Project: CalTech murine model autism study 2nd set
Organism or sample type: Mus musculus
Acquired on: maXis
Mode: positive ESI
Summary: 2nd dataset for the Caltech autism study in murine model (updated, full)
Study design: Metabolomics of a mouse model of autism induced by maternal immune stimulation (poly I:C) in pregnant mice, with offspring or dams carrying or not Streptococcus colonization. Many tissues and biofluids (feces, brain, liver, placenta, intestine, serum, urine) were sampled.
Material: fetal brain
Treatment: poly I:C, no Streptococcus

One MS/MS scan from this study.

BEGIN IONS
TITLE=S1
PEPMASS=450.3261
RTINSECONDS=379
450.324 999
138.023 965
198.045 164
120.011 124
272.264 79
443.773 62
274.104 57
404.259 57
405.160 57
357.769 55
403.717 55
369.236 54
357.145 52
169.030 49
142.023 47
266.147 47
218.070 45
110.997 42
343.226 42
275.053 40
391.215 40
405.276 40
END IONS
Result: Tentative composition C23H48NO5S+.
Annotated peaks: 120.011 C3H6NO2S+; 138.023 C3H8NO3S+; 198.045 C5H12NO5S+; 450.324 C23H48NO5S+ precursor
Ranked candidates for C23H47NO5S [M+H]+: CCCCCCCCCCCCCCCCN(CC(O)CS(=O)(=O)O)C(=O)CCC, p=0.06; CCCCCCCCCCCCCCCC(=O)N(CCCC)CC(O)CS(=O)(=O)O, p=0.04; not listed, p=0.90
